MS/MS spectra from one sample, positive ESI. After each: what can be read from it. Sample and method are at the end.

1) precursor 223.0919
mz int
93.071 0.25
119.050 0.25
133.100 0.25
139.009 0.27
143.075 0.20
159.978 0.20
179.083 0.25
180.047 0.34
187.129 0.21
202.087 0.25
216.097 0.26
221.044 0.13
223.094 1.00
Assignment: Ion formula probably C10H16NaO4+. Another ion of the same compound would help confirm this. Some main peaks are unassigned, so the spectrum may be mixed. Observed at 150 s.

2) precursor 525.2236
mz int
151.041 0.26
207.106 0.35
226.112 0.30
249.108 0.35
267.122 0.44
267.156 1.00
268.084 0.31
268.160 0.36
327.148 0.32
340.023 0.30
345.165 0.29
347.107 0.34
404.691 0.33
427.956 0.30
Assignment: Ion formula probably C24H38NaO11+. Another ion of the same compound would help confirm this. Estimated probability 0.68. Observed at 175 s.
Peak assignments: 249.108 C12H18NaO4+; 267.156 C13H24NaO4+; 345.165 C18H26NaO5+; 347.107 C16H20NaO7+

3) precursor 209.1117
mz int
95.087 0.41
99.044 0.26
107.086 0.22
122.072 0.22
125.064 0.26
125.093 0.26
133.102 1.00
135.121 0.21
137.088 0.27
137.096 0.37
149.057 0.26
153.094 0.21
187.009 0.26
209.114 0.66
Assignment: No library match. No confident formula. By mass alone: 107.086 C8H11+, 95.087 C7H11+. Observed at 215 s.

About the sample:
Acquired on: maXis
Sample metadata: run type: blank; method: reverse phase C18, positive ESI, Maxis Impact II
Study: Lululemon clothes study
